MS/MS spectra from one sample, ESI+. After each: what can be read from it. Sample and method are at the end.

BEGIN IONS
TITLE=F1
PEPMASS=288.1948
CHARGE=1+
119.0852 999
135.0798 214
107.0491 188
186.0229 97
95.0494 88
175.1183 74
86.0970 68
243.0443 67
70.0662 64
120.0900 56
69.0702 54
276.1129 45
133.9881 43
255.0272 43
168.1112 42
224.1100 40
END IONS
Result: Likely formula C18H22O2 ([M+NH4]+, ion C18H26NO2+). This scan alone may not settle the call. Eluted at 166 s. Energy setting: 30.
Possible structures for C18H22O2 [M+NH4]+ (probability): 1-[4-(2-phenylpropan-2-yl)phenoxy]propan-2-ol, CC(O)COc1ccc(C(C)(C)c2ccccc2)cc1, p=0.15; other, p=0.85
Peak formulas, by exact mass: 119.0852 C9H11+ loss of C9H15NO2; 107.0491 C7H7O+ loss of C11H19NO; 95.0494 C6H7O+ loss of C12H19NO; 69.0702 C5H9+

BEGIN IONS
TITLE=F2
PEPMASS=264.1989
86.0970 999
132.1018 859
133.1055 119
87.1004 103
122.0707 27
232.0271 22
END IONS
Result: The ion is C12H27N2O4+. The selected precursor is its M+1 isotope peak. Eluted at 166 s. Energy setting: 30.

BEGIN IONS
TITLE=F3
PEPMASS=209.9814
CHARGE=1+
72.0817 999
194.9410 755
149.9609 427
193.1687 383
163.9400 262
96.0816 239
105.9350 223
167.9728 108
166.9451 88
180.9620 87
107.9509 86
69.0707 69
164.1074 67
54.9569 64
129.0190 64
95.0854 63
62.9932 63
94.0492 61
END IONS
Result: Reads as iron adduct ion (FeC4H10O6+). Eluted at 171 s. Energy setting: 30.

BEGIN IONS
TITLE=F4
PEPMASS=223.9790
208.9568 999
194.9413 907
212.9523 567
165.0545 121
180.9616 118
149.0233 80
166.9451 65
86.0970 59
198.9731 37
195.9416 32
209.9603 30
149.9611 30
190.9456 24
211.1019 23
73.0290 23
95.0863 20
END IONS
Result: Likely inorganic or metal-containing ion. Eluted at 168 s. Energy setting: 30.

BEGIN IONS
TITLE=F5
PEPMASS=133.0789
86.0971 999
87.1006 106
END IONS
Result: Tentative composition C5H13N2S+. Eluted at 162 s. Energy setting: 30.
Possible structures for C5H12N2S [M+H]+ (probability): Tetramethylthiourea, CN(C)C(=S)N(C)C, p=0.11; other, p=0.89
Peak formulas, by exact mass: 86.0971 C5H12N+ loss of HNS

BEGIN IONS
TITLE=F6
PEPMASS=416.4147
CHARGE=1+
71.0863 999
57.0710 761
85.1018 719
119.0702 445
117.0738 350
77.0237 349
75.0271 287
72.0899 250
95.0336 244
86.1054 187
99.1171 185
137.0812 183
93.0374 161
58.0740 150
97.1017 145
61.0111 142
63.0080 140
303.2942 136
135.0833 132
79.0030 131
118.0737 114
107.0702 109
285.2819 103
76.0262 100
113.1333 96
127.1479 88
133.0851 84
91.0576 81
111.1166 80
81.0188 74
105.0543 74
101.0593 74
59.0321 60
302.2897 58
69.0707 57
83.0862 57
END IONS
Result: Low-mass fragments fit 137.0812 C5H13O4+, 119.0702 C5H11O3+, 113.1333 C8H17+, 107.0702 C4H11O3+, 99.1171 C7H15+, 97.1017 C7H13+, 85.1018 C6H13+, 83.0862 C6H11+, 77.0237 C2H5O3+. Eluted at 172 s. Energy setting: 30.

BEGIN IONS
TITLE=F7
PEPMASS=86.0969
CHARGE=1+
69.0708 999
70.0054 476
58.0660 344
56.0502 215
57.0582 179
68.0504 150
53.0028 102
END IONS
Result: Likely formula C5H11N ([M+H]+, ion C5H12N+). Eluted at 172 s. Energy setting: 30.
Possible structures for C5H11N [M+H]+ (probability): Piperidine, C1CCNCC1, p=0.21; Cyclopentylamine, NC1CCCC1, p=0.14; 3-methylbut-1-en-1-amine, CC(C)C=CN, p=0.07; pentan-2-imine, CCCC(C)=N, p=0.06; pent-1-en-2-amine, C=C(N)CCC, p=0.06; other, p=0.46
Peak formulas, by exact mass: 69.0708 C5H9+ loss of NH3; 58.0660 C3H8N+ loss of C2H4; 56.0502 C3H6N+ loss of C2H6

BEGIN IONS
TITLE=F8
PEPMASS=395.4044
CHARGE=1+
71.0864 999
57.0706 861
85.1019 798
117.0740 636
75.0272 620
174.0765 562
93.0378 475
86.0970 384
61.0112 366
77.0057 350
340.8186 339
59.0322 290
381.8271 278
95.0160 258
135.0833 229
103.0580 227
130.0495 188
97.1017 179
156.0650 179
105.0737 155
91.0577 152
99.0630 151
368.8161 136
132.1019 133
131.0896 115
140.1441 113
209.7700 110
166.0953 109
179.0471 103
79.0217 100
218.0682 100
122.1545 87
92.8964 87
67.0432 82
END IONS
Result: Low-mass fragments fit 174.0765 C7H12NO4+, 140.1441 C9H18N+, 132.1019 C6H14NO2+, 97.1017 C7H13+, 86.0970 C5H12N+, 85.1019 C6H13+. Often a marker: 86.0970 (leucine or isoleucine immonium); isomers are possible. Eluted at 167 s. Energy setting: 30.

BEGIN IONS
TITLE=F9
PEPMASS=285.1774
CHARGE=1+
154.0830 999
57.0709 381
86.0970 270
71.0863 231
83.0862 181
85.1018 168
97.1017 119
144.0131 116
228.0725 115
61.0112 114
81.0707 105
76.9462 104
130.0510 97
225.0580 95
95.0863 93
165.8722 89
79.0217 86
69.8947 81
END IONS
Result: Tentative composition C12H26N2NaO4+. This scan alone may not settle the call. Eluted at 165 s. Energy setting: 30.
Peak formulas, by exact mass: 130.0510 C5H8NO3+ loss of C7H18NNaO; 97.1017 C7H13+ loss of C5H13N2NaO4; 95.0863 C7H11+ loss of C5H15N2NaO4; 86.0970 C5H12N+ loss of C7H14NNaO4; 85.1018 C6H13+; 83.0862 C6H11+; 81.0707 C6H9+; 71.0863 C5H11+; 57.0709 C4H9+

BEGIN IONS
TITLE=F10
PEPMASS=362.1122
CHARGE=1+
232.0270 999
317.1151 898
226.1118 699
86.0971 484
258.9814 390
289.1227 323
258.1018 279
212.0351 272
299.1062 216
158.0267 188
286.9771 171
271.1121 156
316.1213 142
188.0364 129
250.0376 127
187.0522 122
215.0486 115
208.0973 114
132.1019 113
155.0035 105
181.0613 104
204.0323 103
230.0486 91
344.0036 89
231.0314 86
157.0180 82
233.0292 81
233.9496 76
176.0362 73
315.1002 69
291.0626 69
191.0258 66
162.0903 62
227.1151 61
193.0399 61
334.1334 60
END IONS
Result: Low-mass fragments fit 132.1019 C6H14NO2+, 86.0971 C5H12N+. Often a marker: 86.0971 (leucine or isoleucine immonium); isomers are possible. Eluted at 164 s. Energy setting: 30.

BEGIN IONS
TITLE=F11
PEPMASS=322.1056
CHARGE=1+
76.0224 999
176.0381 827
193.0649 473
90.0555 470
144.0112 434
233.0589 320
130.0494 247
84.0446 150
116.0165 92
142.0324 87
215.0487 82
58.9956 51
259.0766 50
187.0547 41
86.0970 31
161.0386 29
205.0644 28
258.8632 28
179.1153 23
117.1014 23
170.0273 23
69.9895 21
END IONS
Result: [M+H]+ of C11H19N3O6S; a weak lead is COC(=O)CNC(=O)C(CS)NC(=O)CCC(N)C(=O)O or something close to it. Eluted at 171 s. Energy setting: 30.
Possible structures for C11H19N3O6S [M+H]+ (probability): COC(=O)CNC(=O)C(CS)NC(=O)CCC(N)C(=O)O, p=0.63; other, p=0.37
Peak formulas, by exact mass: 233.0589 C8H13N2O4S+ loss of C3H7NO2; 215.0487 C8H11N2O3S+ loss of C3H9NO3; 193.0649 C6H13N2O3S+ loss of C5H7NO3; 187.0547 C7H11N2O2S+ loss of C4H9NO4; 176.0381 C6H10NO3S+ loss of C5H10N2O3; 144.0112 C5H6NO2S+ loss of C6H14N2O4; 142.0324 C6H8NOS+ loss of C5H12N2O5; 130.0494 C5H8NO3+ loss of C6H12N2O3S; 116.0165 C4H6NOS+; 90.0555 C3H8NO2+; 84.0446 C4H6NO+; 76.0224 C2H6NS+; 58.9956 C2H3S+

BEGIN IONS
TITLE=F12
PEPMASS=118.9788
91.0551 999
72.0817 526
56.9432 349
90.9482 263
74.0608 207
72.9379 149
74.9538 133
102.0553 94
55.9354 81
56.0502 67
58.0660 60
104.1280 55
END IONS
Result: Likely inorganic or metal-containing ion. This scan alone may not settle the call. Eluted at 169 s. Energy setting: 30.

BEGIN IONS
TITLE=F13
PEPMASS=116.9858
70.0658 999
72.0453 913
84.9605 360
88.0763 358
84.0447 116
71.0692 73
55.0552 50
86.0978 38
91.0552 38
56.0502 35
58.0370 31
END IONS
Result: Losses from the precursor: CH4O to 84.9605. Eluted at 162 s. Energy setting: 30.

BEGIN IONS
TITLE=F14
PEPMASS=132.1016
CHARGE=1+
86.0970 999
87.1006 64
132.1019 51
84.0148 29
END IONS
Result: Likely formula C6H13NO2 ([M+H]+, ion C6H14NO2+). Eluted at 170 s. Energy setting: 30.
Possible structures for C6H13NO2 [M+H]+ (probability): Isoleucine, CCC(C)C(N)C(=O)O, p=0.30; Leucine, CC(C)CC(N)C(=O)O, p=0.06; other, p=0.64
Peak formulas, by exact mass: 132.1019 C6H14NO2+ precursor; 86.0970 C5H12N+ loss of CH2O2

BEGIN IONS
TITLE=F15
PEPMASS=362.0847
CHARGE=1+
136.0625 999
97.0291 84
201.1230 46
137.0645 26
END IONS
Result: Likely formula C11H16N5O7P ([M+H]+, ion C11H17N5O7P+). Eluted at 170 s. Energy setting: 30.
Possible structures for C11H16N5O7P [M+H]+ (probability): COP(=O)(O)OCC1OC(n2cnc3c(N)ncnc32)C(O)C1O, p=0.21; 2'-O-methyladenosine 5'-monophosphate, COC1C(O)C(COP(=O)(O)O)OC1n1cnc2c(N)ncnc21, p=0.04; other, p=0.75
Peak formulas, by exact mass: 136.0625 C5H6N5+; 97.0291 C5H5O2+

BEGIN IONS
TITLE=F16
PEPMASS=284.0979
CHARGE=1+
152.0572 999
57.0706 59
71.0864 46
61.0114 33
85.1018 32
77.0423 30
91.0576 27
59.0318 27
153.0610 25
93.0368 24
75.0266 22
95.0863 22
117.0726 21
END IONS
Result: The ion is C10H14N5O5+. This scan alone may not settle the call. Eluted at 171 s. Energy setting: 30.
Possible structures for C10H13N5O5 [M+H]+ (probability): Guanosine, Nc1nc2c(ncn2C2OC(CO)C(O)C2O)c(=O)[nH]1, p=0.29; Crotonoside, Nc1nc(O)nc2c1ncn2C1OC(CO)C(O)C1O, p=0.03; other, p=0.68
Peak formulas, by exact mass: 152.0572 C5H6N5O+ loss of C5H8O4; 71.0864 C5H11+; 57.0706 C4H9+

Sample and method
Species: Homo sapiens
Mass spectrometer: Agilent 6545 QTOF
Sample: strain: MDA-MB-231; genotype: control (empty vector); material: breast cancer cells; extract: 80% methanol; chromatography: Reversed phase; Agilent InfityLab Poroshell 120 SB-C18 (100 x 2.1mm, 2.7um)
Study: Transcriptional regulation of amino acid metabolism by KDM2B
